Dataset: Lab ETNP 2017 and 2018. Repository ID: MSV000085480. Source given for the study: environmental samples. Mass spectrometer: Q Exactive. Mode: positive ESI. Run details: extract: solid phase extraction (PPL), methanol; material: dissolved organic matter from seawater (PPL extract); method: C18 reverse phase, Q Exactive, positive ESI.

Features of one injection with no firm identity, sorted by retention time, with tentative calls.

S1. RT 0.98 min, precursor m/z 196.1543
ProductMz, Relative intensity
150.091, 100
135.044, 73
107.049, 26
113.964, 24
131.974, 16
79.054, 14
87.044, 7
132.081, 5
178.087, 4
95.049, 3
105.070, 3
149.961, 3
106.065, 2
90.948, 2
Likely inorganic or metal-containing ion. This scan alone may not settle the call.

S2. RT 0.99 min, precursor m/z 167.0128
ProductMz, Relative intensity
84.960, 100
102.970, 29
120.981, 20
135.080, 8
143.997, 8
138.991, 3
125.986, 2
Likely inorganic or metal-containing ion.

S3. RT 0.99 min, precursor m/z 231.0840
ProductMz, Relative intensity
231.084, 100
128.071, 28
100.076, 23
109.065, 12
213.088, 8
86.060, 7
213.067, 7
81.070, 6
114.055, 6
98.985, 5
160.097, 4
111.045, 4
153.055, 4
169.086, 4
Ion formula C8H16NaO6+; adduct and structure open. This scan alone may not settle the call.

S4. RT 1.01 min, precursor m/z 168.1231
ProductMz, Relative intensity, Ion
89.060, 100, C4H9O2+ (C2H9NO2 lost)
151.097, 49, C6H15O4+ (NH3 lost)
84.960, 14, 
133.086, 11, C6H13O3+ (H2O + NH3 lost)
107.070, 7, C4H11O3+ (C2H7NO lost)
102.970, 3, 
85.963, 3, 
120.981, 2, 
126.055, 2, 
[M+NH4]+ of C6H14O4, probably Triethylene glycol, OCCOCCOCCO. Class: Organooxygen compounds.
Possible structures for C6H14O4 [M+NH4]+ (probability): Triethylene glycol, OCCOCCOCCO, p=81% | none of these, p=19%

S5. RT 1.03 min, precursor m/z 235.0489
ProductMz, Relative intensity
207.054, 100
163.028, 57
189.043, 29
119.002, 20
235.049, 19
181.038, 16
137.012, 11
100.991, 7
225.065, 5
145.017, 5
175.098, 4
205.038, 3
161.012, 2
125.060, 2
Likely metal adduct ion.

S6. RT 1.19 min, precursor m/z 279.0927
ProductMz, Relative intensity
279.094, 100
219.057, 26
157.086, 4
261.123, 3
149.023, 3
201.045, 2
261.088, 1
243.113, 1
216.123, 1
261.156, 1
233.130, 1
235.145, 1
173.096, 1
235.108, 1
Tentative composition C18H16OP+.

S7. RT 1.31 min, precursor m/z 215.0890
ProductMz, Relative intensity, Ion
215.088, 100, precursor
123.080, 71, C8H11O+ (H5NaO4 lost)
93.010, 12, 
95.049, 7, C6H7O+
142.004, 6, 
114.055, 4, 
141.001, 4, 
137.061, 4, C8H9O2+ (H7NaO3 lost)
93.070, 3, C7H9+
96.053, 3, 
133.101, 3, 
173.096, 2, 
126.055, 2, 
169.101, 2, 
Ion C8H16NaO5+, likely [M+Na]+ of C8H16O5; structure open. This scan alone may not settle the call.

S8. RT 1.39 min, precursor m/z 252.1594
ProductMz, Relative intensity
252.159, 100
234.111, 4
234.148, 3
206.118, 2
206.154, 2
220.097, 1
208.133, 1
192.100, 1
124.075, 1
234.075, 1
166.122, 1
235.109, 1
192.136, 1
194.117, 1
Tentative composition C14H22NO3+.
